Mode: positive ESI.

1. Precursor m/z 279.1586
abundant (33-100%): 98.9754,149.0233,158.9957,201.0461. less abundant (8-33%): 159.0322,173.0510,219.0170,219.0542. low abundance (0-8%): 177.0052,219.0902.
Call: Reads as calcium adduct ion (CaC10H27N2O4+). tR 250 s.

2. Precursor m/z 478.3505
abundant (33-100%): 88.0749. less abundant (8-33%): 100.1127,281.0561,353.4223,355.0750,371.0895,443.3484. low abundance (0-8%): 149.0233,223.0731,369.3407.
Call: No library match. Formula: undetermined. By mass alone: 100.1127 C6H14N+, 88.0749 C4H10NO+. tR 251 s.

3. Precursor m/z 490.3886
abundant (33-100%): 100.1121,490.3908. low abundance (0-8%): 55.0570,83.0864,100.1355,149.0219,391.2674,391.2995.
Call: Ion C30H52NO4+, likely [M+H]+ of C30H51NO4; structure open. tR 251 s.
Peak assignments: 83.0864 = C6H11+; 100.1121 = C6H14N+; 490.3908 = C30H52NO4+ (precursor)

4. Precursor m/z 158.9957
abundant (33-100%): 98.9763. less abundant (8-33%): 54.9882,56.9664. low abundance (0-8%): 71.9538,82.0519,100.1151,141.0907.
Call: Likely inorganic or metal-containing ion. tR 253 s.

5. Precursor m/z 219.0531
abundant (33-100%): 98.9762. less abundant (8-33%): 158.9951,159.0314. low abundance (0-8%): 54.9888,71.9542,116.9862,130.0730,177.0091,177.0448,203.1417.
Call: Likely metal adduct ion. tR 253 s.

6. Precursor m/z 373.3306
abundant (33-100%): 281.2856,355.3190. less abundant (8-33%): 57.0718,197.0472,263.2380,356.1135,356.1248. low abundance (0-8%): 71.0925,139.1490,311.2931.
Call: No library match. Tentative formulas, best first: C22H45O4+ (score 0.91, explains 56%). Top candidate: [M+H]+ of C22H44O4. If C22H45O4+: peaks explained: 355.3190 C22H43O3+, 311.2931 C20H39O2+, 281.2856 C19H37O+, 139.1490 C10H19+. tR 253 s.

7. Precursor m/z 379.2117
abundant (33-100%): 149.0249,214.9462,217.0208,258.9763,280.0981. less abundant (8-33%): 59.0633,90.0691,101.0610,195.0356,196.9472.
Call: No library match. Formula: undetermined. By mass alone: 101.0610 C5H9O2+. tR 253 s.

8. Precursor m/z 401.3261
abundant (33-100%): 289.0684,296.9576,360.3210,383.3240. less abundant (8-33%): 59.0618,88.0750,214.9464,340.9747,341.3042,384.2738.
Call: Ion formula probably C23H45O5+. This scan alone may not settle the call. tR 254 s.

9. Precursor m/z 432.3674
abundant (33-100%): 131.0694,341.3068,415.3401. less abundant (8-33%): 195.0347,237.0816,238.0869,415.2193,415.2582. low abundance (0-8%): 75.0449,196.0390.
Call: Ion formula probably C24H50NO5+. tR 254 s.
Peak assignments: 75.0449 = C3H7O2+; 131.0694 = C6H11O3+; 341.3068 = C21H41O3+ (loss of C3H9NO2); 415.3401 = C24H47O5+ (loss of NH3)

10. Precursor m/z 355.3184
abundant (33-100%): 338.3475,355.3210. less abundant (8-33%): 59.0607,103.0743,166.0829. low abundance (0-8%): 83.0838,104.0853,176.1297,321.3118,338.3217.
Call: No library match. Formula: undetermined. By mass alone: 59.0607 C2H7N2+. tR 255 s.

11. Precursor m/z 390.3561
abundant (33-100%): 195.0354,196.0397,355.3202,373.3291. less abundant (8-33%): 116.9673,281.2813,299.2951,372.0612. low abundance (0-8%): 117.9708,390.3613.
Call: Ion C22H48NO4+, likely [M+NH4]+ of C22H44O4; structure open. tR 256 s.
Peak assignments: 299.2951 = C19H39O2+ (loss of C3H9NO2); 355.3202 = C22H43O3+ (loss of H2O + NH3); 373.3291 = C22H45O4+ (loss of NH3); 390.3613 = C22H48NO4+ (precursor)

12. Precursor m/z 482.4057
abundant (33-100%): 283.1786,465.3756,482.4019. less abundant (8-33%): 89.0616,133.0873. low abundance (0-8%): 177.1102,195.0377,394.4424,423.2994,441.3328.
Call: Ion formula C25H56NO7+; adduct and structure open. This scan alone may not settle the call. tR 256 s.

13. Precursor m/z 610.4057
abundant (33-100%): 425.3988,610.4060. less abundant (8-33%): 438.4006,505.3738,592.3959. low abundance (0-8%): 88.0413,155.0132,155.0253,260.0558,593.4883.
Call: Probably LPS 24:0, C30H60NO9P, as [M+H]+. tR 257 s.
Peak assignments: 425.3988 = C27H53O3+; 592.3959 = C30H59NO8P+ (loss of H2O); 610.4060 = C30H61NO9P+ (precursor)

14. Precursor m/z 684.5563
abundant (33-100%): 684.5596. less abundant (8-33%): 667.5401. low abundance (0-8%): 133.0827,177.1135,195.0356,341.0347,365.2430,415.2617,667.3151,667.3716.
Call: Ion C36H78NO10+, likely [M+NH4]+ of C36H74O10; structure open. This scan alone may not settle the call. tR 257 s.
Candidates for C36H74O10 [M+NH4]+, with the chance of each: CCCCCCCCCCCCCCCCCCOCCOCCOCCOCCOCCOCCOCCOCCOCCO: 39%; something else: 61%
Peak assignments: 667.5401 = C36H75O10+ (loss of NH3); 684.5596 = C36H78NO10+ (precursor)

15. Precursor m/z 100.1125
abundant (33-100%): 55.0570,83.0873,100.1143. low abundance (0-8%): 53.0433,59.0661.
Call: Ion formula C6H14N+; adduct and structure open. tR 258 s.

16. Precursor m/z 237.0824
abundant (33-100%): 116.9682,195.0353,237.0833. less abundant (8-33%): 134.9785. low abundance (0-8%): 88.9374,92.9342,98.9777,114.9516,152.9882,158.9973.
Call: Reads as calcium adduct ion (CaC8H21O3S+). tR 258 s.

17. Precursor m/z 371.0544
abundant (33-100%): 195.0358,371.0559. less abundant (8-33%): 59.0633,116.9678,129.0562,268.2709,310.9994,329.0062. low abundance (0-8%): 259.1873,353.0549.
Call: Likely metal adduct ion. This scan alone may not settle the call. tR 259 s.

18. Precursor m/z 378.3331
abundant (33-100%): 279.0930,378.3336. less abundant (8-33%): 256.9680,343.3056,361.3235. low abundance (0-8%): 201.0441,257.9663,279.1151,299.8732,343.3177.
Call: Ion formula probably C22H45NNaO2+. Another ion of the same compound would help confirm this. tR 259 s.

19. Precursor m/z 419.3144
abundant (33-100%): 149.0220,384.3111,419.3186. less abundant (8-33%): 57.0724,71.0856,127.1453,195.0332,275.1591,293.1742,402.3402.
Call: Ion C26H43O4+, likely [M+H]+ of C26H42O4; structure open. tR 259 s.

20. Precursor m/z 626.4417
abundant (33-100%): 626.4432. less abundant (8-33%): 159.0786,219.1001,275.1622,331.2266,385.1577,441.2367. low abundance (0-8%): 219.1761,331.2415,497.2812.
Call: Ion formula probably C38H60NO6+. This scan alone may not settle the call. tR 259 s.

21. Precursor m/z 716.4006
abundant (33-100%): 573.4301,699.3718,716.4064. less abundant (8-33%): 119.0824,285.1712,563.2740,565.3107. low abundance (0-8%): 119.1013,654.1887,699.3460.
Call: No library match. Tentative formulas, best first: C43H55N3NaO5+ (score 0.14, explains 81%). tR 260 s.

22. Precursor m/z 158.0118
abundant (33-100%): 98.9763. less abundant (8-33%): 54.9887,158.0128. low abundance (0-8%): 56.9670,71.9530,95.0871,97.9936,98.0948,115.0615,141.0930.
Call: Likely inorganic or metal-containing ion. tR 261 s.

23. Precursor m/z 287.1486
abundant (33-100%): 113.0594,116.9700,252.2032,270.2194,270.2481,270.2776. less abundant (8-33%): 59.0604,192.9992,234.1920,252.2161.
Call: Ion formula probably C14H23O6+. Another ion of the same compound would help confirm this. tR 261 s.

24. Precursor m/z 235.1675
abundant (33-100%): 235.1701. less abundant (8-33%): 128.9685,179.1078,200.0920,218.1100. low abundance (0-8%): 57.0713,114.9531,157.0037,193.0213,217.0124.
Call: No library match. Formula: undetermined. By mass alone: 57.0713 C4H9+. tR 266 s.

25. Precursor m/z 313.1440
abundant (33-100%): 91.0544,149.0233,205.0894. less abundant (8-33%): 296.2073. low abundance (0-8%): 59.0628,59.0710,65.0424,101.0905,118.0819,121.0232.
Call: Tentatively Benzyl butyl phthalate, CCCCOC(=O)c1ccccc1C(=O)OCc1ccccc1 or a related isomer (C19H20O4, [M+H]+). This scan alone may not settle the call. tR 266 s.
Candidates for C19H20O4 [M+H]+, with the chance of each: Benzyl butyl phthalate, CCCCOC(=O)c1ccccc1C(=O)OCc1ccccc1: 61%; 1-O-benzyl 2-O-(2-methylpropyl) benzene-1,2-dicarboxylate, CC(C)COC(=O)c1ccccc1C(=O)OCc1ccccc1: 4%; something else: 35%
Peak assignments: 91.0544 = C7H7+; 149.0233 = C8H5O3+

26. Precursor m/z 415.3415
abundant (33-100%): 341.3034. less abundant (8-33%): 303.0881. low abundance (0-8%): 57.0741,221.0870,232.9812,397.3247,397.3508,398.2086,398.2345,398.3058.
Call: Ion formula probably C24H47O5+. This scan alone may not settle the call. tR 266 s.
Candidates for C24H48O6 [M+H-H2O]+, with the chance of each: 3-(2,3-Dihydroxypropoxy)-2-hydroxypropyl stearate, CCCCCCCCCCCCCCCCCC(=O)OCC(O)COCC(O)CO: 14%; CC(C)CCCCCCCCCCCCCCC(=O)OCC(O)COCC(O)CO: 3%; something else: 83%
Peak assignments: 341.3034 = C21H41O3+ (loss of C3H6O2)

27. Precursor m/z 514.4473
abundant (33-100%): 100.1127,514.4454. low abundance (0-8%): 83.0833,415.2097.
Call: Ion formula probably C30H60NO5+. tR 267 s.
Peak assignments: 100.1127 = C6H14N+; 514.4454 = C30H60NO5+ (precursor)

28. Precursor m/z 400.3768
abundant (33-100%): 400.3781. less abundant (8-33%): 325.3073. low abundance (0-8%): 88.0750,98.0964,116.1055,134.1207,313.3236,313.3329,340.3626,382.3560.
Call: Ion formula probably C24H50NO3+. tR 269 s.

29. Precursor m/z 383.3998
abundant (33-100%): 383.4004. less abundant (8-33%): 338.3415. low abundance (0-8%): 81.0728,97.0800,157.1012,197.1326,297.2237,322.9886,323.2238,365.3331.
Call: Ion formula probably C24H51N2O+. This scan alone may not settle the call. tR 274 s.
Peak assignments: 338.3415 = C22H44NO+ (loss of C2H7N); 383.4004 = C24H51N2O+ (precursor)

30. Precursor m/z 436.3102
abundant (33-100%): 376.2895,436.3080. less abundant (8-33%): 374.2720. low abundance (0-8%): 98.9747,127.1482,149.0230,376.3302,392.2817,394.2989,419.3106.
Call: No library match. Tentative formulas, best first: C22H46NO5S+ (score 0.10, explains 85%). Precursor loses C2H2O to 394.2989, C2H4O2 to 376.2895. tR 276 s.

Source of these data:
Species: Mus musculus
Study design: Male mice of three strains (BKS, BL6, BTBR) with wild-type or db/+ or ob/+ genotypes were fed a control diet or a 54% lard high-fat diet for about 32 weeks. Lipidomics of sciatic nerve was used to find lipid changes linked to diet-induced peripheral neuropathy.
Run details: genotype: ob/+ heterozygote; time: 36 weeks of age; treatment: control diet; material: sciatic nerve; method: QTOF positive mode; strain: BTBR
Title: Metabolomics Workbench ST000780 - GNPS - High fat diet and sciatic nerves functions
Keywords: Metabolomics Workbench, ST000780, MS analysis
